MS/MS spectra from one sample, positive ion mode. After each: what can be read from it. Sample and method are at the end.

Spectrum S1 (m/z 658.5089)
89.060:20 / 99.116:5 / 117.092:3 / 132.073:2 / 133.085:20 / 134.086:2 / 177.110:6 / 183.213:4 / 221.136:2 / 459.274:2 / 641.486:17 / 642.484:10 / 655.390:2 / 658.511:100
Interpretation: [M+NH4]+ of C33H68O11; a weak lead is C13-Alcohol-10-ethoxylate, CCCCCCCCCCCCCOCCOCCOCCOCCOCCOCCOCCOCCOCCOCCO or something close to it. Class: Organooxygen compounds. This scan alone may not settle the call. RT 6.7 min.
Structure candidates for C33H68O11 [M+NH4]+, most likely first: C13-Alcohol-10-ethoxylate, CCCCCCCCCCCCCOCCOCCOCCOCCOCCOCCOCCOCCOCCOCCO, p=31%; none of these, p=69%
Peak assignments: 658.511 = C33H72NO11+ precursor; 641.486 = C33H69O11+ (NH3 lost); 133.085 = C6H13O3+; 99.116 = C7H15+; 89.060 = C4H9O2+

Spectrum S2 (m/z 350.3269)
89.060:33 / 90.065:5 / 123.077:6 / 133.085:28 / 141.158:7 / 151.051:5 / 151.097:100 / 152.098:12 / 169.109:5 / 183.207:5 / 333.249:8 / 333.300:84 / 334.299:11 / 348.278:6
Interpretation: C19H44NO4+; most likely C19H40O4 as [M+NH4]+. No structure assigned. This scan alone may not settle the call. RT 6.8 min.
Structure candidates for C19H40O4 [M+NH4]+, most likely first: 2-[2-(2-tridecoxyethoxy)ethoxy]ethanol, CCCCCCCCCCCCCOCCOCCOCCO, p=45%; 2-[2-[2-(11-methyldodecoxy)ethoxy]ethoxy]ethanol, CC(C)CCCCCCCCCCOCCOCCOCCO, p=7%; none of these, p=48%
Peak assignments: 333.300 = C19H41O4+ (NH3 lost); 151.097 = C6H15O4+ (C13H29N lost)

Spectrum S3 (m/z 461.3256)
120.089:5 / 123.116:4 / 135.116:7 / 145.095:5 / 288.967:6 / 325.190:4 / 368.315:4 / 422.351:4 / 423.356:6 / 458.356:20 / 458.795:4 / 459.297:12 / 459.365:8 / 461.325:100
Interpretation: Tentative composition C28H45O5+. This scan alone may not settle the call. RT 7.2 min.

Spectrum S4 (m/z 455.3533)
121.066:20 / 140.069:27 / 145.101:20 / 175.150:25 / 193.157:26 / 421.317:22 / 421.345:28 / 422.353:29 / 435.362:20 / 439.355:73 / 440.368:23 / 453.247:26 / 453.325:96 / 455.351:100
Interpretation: Tentative composition C30H47O3+. RT 7.2 min.

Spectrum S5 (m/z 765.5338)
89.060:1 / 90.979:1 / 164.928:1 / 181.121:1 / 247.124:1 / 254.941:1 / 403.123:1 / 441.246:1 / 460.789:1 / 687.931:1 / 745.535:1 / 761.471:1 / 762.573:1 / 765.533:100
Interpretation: Tentative composition C38H78NaO13+. This ion alone may not settle the call. RT 6.9 min.

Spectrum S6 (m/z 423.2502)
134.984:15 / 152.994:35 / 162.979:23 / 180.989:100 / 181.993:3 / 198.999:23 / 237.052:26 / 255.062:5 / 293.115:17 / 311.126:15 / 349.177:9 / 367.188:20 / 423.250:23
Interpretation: Likely dibutyl 2-dibutoxyphosphorylbutanedioate, CCCCOC(=O)CC(C(=O)OCCCC)P(=O)(OCCCC)OCCCC (C20H39O7P, [M+H]+). RT 6.6 min.
Structure candidates for C20H39O7P [M+H]+, most likely first: dibutyl 2-dibutoxyphosphorylbutanedioate, CCCCOC(=O)CC(C(=O)OCCCC)P(=O)(OCCCC)OCCCC, p=76%; none of these, p=24%
Peak assignments: 423.250 = C20H40O7P+ precursor; 367.188 = C16H32O7P+ (C4H8 lost); 349.177 = C16H30O6P+ (C4H10O lost); 311.126 = C12H24O7P+ (C8H16 lost); 293.115 = C12H22O6P+ (C8H18O lost); 255.062 = C8H16O7P+ (C12H24 lost); 237.052 = C8H14O6P+ (C12H26O lost); 198.999 = C4H8O7P+; 180.989 = C4H6O6P+; 162.979 = C4H4O5P+; 152.994 = C3H6O5P+; 134.984 = C3H4O4P+

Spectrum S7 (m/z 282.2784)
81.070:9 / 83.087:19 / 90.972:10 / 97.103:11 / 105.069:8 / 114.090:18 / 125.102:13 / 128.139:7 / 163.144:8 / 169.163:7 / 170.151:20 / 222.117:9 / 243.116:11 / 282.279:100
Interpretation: C18H36NO+; most likely C18H35NO as [M+H]+. No structure assigned. RT 7.1 min.

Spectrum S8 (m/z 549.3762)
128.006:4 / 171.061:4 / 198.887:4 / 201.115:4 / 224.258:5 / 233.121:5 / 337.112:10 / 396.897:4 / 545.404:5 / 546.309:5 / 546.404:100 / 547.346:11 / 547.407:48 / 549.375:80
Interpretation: Tentative composition C32H53O7+. This scan alone may not settle the call. Some main peaks are unassigned, so the spectrum may be mixed. RT 7.1 min.

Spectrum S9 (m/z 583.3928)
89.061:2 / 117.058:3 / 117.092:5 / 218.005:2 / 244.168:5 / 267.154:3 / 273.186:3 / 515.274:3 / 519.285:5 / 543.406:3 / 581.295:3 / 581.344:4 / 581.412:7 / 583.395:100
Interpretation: Tentative composition C34H56NaO6+. This ion alone may not settle the call. RT 7.2 min.

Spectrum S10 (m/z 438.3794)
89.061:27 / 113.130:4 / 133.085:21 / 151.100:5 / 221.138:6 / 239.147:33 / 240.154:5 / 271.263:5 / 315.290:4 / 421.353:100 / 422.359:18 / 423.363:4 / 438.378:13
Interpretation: C23H52NO6+; most likely C23H48O6 as [M+NH4]+. No structure assigned. This scan alone may not settle the call. RT 6.8 min.
Structure candidates for C23H48O6 [M+NH4]+, most likely first: 2-[2-[2-[2-(2-tridecoxyethoxy)ethoxy]ethoxy]ethoxy]ethanol, CCCCCCCCCCCCCOCCOCCOCCOCCOCCO, p=30%; none of these, p=70%
Peak assignments: 438.378 = C23H52NO6+ precursor; 421.353 = C23H49O6+ (NH3 lost); 239.147 = C10H23O6+ (C13H29N lost)

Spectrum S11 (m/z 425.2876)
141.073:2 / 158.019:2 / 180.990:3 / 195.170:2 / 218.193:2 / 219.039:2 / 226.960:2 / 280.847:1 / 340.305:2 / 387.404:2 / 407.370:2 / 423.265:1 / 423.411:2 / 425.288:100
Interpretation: Tentative composition C22H42NaO6+. This scan alone may not settle the call. RT 7.3 min.

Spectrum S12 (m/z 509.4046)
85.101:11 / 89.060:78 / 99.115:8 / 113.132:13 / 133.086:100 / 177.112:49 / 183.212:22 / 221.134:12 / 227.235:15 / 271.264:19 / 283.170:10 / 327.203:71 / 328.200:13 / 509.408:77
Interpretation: Formula candidates: C27H57O8+ (64% of fragment height). The first would be C27H56O8 as [M+H]+. Assuming C27H57O8+: fragment formulas: 327.203 C14H31O8+, 271.264 C17H35O2+, 227.235 C15H31O+, 113.132 C8H17+, 85.101 C6H13+. RT 6.8 min.

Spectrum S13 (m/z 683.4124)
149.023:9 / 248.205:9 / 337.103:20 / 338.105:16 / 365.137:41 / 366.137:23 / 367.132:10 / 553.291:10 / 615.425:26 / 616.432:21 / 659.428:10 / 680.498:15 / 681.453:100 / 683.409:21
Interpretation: Tentative composition C38H60NaO9+. RT 7.1 min.
Peak assignments: 683.409 = C38H60NaO9+ precursor; 616.432 = C37H60O7+•; 337.103 = C18H18NaO5+; 149.023 = C8H5O3+

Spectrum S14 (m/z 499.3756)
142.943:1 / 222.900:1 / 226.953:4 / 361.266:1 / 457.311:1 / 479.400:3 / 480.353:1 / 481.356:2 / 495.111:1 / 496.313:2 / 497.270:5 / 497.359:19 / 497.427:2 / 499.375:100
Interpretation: Tentative composition C30H52NaO4+. RT 6.9 min.

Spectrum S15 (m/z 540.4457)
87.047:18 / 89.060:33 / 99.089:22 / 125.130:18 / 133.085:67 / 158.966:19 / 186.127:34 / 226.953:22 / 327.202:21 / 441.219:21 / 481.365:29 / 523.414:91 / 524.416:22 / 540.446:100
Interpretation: Tentative composition C28H62NO8+. RT 7.0 min.

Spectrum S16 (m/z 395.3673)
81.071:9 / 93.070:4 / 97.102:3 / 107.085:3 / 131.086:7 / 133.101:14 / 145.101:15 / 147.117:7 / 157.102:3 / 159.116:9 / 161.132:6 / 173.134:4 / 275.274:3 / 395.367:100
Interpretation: Tentative composition C29H47+. RT 7.0 min.
Structure candidates, most likely first: Ikshusterol, CCC(CCC(C)C1CCC2C3C(O)C=C4CC(O)CCC4(C)C3CCC12C)C(C)C as [M+H-2H2O]+, p=19%; Stigmast-4-ene-3,6-diol, CCC(CCC(C)C1CCC2C3CC(O)C4=CC(O)CCC4(C)C3CCC12C)C(C)C as [M+H-2H2O]+, p=4%; CCC(CCC(C)C1CCC2C3C=CC4=CC=CCC4(C)C3CCC12C)C(C)C as [M+H]+, p=4%; none of these, p=73%
Peak assignments: 395.367 = C29H47+ precursor; 275.274 = C20H35+ (C9H12 lost); 161.132 = C12H17+; 157.102 = C12H13+; 147.117 = C11H15+; 145.101 = C11H13+; 133.101 = C10H13+; 131.086 = C10H11+; 107.085 = C8H11+; 93.070 = C7H9+

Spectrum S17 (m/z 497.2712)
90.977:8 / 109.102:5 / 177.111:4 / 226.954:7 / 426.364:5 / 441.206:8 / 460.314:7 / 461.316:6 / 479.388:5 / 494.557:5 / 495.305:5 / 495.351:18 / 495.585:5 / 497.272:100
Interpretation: Low-mass fragments fit 109.102 C8H13+. RT 6.8 min.

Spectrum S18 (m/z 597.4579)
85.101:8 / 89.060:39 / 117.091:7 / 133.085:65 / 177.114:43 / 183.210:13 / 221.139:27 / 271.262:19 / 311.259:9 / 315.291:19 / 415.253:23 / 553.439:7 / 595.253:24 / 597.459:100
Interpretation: C31H65O10+; most likely C31H64O10 as [M+H]+. No structure assigned. RT 6.7 min.
Structure candidates for C31H64O10 [M+H]+, most likely first: CCCCCCCCCCCCCOCCOCCOCCOCCOCCOCCOCCOCCOCCO, p=35%; CCCCCCCCCCC(C)COCCOCCOCCOCCOCCOCCOCCOCCOCCO, p=4%; CC(C)CCCCCCCCCCOCCOCCOCCOCCOCCOCCOCCOCCOCCO, p=4%; CCCCCCCC(CCCCC)OCCOCCOCCOCCOCCOCCOCCOCCOCCO, p=3%; none of these, p=54%
Peak assignments: 597.459 = C31H65O10+ precursor; 415.253 = C18H39O10+ (C13H26 lost); 311.259 = C19H35O3+; 271.262 = C17H35O2+; 221.139 = C10H21O5+; 183.210 = C13H27+; 133.085 = C6H13O3+; 117.091 = C6H13O2+; 89.060 = C4H9O2+; 85.101 = C6H13+

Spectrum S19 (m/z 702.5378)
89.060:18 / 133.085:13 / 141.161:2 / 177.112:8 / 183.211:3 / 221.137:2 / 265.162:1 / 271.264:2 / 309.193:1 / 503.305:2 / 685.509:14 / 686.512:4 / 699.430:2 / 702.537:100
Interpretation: [M+NH4]+ of C35H72O12; a weak lead is CCCCCCCCCCCCCOCCOCCOCCOCCOCCOCCOCCOCCOCCOCCOCCO or something close to it. RT 6.7 min.
Structure candidates for C35H72O12 [M+NH4]+, most likely first: CCCCCCCCCCCCCOCCOCCOCCOCCOCCOCCOCCOCCOCCOCCOCCO, p=41%; CC(C)CCCCCCCCCCOCCOCCOCCOCCOCCOCCOCCOCCOCCOCCOCCO, p=7%; none of these, p=52%
Peak assignments: 702.537 = C35H76NO12+ precursor; 685.509 = C35H73O12+ (NH3 lost); 503.305 = C22H47O12+ (C13H29N lost); 221.137 = C10H21O5+; 183.211 = C13H27+; 177.112 = C8H17O4+; 133.085 = C6H13O3+; 89.060 = C4H9O2+

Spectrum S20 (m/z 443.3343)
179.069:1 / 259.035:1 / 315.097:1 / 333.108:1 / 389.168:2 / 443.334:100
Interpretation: Composition C23H48NaO6+; not identified further. This ion alone may not settle the call. RT 6.6 min.

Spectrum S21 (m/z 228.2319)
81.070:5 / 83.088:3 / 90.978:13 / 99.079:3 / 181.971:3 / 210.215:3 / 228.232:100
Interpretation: Composition C14H30NO+; not identified further. This scan alone may not settle the call. RT 7.2 min.

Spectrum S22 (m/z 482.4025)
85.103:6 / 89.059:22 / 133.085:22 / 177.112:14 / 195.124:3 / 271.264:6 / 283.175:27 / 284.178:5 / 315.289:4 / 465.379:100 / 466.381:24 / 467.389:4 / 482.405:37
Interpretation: C25H56NO7+; most likely C25H52O7 as [M+NH4]+. No structure assigned. RT 6.8 min.
Structure candidates for C25H52O7 [M+NH4]+, most likely first: CCCCCCCCCCCCCOCCOCCOCCOCCOCCOCCO, p=33%; CC(C)CCCCCCCCCCOCCOCCOCCOCCOCCOCCO, p=15%; none of these, p=52%
Peak assignments: 482.405 = C25H56NO7+ precursor; 465.379 = C25H53O7+ (NH3 lost); 283.175 = C12H27O7+ (C13H29N lost)

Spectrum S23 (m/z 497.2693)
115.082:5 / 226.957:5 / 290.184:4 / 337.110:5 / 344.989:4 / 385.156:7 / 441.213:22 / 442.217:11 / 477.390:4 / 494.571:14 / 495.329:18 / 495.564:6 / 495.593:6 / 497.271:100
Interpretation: Tentative composition C28H42NaO4S+. This scan alone may not settle the call. RT 7.2 min.

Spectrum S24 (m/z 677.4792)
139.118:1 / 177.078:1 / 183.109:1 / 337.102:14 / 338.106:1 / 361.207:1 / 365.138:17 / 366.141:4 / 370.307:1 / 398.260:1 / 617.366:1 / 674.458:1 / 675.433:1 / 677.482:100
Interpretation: Tentative composition C34H70NaO11+. This ion alone may not settle the call. RT 7.0 min.

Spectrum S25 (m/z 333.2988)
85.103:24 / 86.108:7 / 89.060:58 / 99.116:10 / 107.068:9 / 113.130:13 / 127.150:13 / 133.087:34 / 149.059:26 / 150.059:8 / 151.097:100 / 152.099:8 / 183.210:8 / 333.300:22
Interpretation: [M+H]+ of C19H40O4; a weak lead is 2-[2-(2-tridecoxyethoxy)ethoxy]ethanol, CCCCCCCCCCCCCOCCOCCOCCO or something close to it. RT 6.7 min.
Structure candidates for C19H40O4 [M+H]+, most likely first: 2-[2-(2-tridecoxyethoxy)ethoxy]ethanol, CCCCCCCCCCCCCOCCOCCOCCO, p=41%; none of these, p=59%
Peak assignments: 333.300 = C19H41O4+ precursor; 183.210 = C13H27+ (C6H14O4 lost); 151.097 = C6H15O4+ (C13H26 lost); 99.116 = C7H15+

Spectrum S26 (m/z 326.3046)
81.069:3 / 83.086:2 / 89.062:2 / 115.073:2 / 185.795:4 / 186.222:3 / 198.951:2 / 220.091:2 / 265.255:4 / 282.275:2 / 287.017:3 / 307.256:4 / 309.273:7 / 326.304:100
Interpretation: Tentative composition C20H40NO2+. RT 6.8 min.

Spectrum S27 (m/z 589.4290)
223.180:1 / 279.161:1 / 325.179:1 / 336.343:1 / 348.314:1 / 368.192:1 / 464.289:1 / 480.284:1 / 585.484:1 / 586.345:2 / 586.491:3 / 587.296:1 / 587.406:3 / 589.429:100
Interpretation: Unknown. RT 6.9 min.

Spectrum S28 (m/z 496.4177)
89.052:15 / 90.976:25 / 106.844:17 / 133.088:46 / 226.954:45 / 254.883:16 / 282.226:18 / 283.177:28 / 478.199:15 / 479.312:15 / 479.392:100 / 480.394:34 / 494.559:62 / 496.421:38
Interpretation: Tentative composition C26H58NO7+. This scan alone may not settle the call. RT 7.0 min.

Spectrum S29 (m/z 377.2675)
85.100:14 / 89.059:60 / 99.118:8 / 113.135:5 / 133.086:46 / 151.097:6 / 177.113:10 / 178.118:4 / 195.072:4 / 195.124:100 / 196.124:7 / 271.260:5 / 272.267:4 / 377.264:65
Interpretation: Low-mass fragments fit 133.086 C6H13O3+, 89.059 C4H9O2+, 85.100 C6H13+. Possible markers: 133.086 (polyethylene glycol unit), 89.059 (polyethylene glycol unit). RT 6.8 min.

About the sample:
Source: Homo sapiens
MS platform: maXis
Material: feces
Data set: Danone fermentation study
MassIVE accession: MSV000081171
